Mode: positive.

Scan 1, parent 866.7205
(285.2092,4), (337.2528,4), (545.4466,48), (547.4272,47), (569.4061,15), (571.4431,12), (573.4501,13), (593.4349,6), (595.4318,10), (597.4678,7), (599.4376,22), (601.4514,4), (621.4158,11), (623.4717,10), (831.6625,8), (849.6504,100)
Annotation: Ion formula C55H96NO6+; adduct and structure open. Observed at 26.1 min.

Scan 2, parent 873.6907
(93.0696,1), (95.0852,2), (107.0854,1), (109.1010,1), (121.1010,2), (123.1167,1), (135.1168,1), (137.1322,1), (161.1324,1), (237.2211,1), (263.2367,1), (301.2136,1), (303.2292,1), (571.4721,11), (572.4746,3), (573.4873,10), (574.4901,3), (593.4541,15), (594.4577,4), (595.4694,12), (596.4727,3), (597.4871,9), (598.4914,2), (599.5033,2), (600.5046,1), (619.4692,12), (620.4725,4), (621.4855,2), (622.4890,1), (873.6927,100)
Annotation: Tentative composition C55H94NaO6+. Observed at 26.3 min.
Peak assignments: 93.0696 C7H9+; 95.0852 C7H11+; 107.0854 C8H11+; 109.1010 C8H13+; 121.1010 C9H13+; 123.1167 C9H15+; 135.1168 C10H15+; 161.1324 C12H17+; 237.2211 C16H29O+; 263.2367 C18H31O+; 301.2136 C18H30NaO2+; 303.2292 C18H32NaO2+; 571.4721 C37H63O4+; 573.4873 C37H65O4+; 597.4871 C39H65O4+; 599.5033 C39H67O4+; 873.6927 C55H94NaO6+ precursor

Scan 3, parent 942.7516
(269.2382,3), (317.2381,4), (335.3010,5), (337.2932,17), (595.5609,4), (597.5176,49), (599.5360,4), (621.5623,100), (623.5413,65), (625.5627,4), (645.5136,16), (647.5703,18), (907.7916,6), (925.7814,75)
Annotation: Tentative composition C61H100NO6+. Observed at 26.0 min.

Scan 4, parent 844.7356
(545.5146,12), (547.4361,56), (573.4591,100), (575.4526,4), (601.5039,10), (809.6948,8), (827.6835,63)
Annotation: Ion formula C53H98NO6+; adduct and structure open. This scan alone may not settle the call. Much of the strong signal is not assigned to this ion. Observed at 26.6 min.

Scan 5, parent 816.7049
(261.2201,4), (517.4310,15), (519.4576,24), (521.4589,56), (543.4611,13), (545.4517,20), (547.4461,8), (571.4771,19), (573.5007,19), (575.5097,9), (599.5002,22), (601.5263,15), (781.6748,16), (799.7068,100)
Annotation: Ion formula C51H94NO6+; adduct and structure open. Observed at 26.3 min.

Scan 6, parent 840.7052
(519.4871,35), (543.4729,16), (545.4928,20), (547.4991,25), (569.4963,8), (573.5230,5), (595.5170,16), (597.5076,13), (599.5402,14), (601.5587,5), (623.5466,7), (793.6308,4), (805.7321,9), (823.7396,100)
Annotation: Ion formula C53H94NO6+; adduct and structure open. This scan alone may not settle the call. Observed at 25.9 min.

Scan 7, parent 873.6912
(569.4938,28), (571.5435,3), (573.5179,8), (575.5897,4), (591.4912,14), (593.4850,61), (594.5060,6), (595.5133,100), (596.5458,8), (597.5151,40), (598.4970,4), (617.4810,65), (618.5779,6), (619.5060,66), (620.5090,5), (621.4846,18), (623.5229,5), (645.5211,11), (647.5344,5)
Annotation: Ion formula C55H94NaO6+; adduct and structure open. This scan alone may not settle the call. Observed at 26.5 min.

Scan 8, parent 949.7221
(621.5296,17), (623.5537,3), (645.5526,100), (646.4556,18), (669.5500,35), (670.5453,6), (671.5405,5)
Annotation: Ion formula C61H98NaO6+; adduct and structure open. This scan alone may not settle the call. Observed at 26.4 min.

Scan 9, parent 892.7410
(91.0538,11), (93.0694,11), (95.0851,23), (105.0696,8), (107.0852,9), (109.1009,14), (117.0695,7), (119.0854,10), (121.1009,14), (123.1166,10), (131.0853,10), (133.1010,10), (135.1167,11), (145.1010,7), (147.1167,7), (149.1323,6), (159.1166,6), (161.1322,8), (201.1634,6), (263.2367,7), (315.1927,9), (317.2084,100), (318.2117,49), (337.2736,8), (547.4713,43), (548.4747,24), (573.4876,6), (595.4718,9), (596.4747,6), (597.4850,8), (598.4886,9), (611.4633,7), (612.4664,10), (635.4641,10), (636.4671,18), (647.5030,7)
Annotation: Ion formula C57H98NO6+; adduct and structure open. Observed at 26.3 min.

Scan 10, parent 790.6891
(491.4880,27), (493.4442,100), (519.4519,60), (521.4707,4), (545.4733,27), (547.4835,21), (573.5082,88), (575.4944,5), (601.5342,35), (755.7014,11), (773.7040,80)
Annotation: Ion formula C49H92NO6+; adduct and structure open. This scan alone may not settle the call. Observed at 26.0 min.

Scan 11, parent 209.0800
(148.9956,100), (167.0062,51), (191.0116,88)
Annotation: Tentative composition C11H13O4+. This scan alone may not settle the call. Much of the strong signal is not assigned to this ion. Observed at 26.3 min.

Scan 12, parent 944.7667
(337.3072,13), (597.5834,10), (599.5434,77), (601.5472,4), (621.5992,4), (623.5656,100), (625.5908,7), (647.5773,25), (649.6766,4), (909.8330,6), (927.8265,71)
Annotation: Tentative composition C61H102NO6+. Observed at 26.4 min.

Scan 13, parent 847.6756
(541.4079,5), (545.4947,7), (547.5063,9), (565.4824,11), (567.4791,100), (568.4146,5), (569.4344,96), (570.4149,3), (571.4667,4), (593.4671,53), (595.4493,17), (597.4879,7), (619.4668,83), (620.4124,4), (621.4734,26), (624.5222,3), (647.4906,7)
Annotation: Ion formula C53H92NaO6+; adduct and structure open. This scan alone may not settle the call. Observed at 26.2 min.

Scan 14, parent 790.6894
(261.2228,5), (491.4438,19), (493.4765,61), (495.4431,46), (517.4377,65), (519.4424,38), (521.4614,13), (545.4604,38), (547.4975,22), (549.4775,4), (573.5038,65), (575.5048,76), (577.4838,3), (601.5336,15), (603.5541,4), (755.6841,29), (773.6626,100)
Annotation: Tentative composition C49H92NO6+. Observed at 26.1 min.

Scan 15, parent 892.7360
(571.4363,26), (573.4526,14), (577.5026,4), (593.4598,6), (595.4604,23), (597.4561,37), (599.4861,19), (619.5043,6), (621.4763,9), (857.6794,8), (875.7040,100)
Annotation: Tentative composition C57H98NO6+. Observed at 26.1 min.

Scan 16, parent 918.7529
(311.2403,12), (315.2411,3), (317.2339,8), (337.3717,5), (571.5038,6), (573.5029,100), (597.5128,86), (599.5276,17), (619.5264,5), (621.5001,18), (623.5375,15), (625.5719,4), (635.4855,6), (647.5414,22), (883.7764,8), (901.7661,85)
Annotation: Tentative composition C59H100NO6+. Observed at 26.4 min.

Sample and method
Species: Homo sapiens
Instrument: LTQ Velos ETD
Clinical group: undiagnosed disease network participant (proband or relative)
Material: blood plasma
Method: LC-MS/MS lipidomics, positive mode
Title: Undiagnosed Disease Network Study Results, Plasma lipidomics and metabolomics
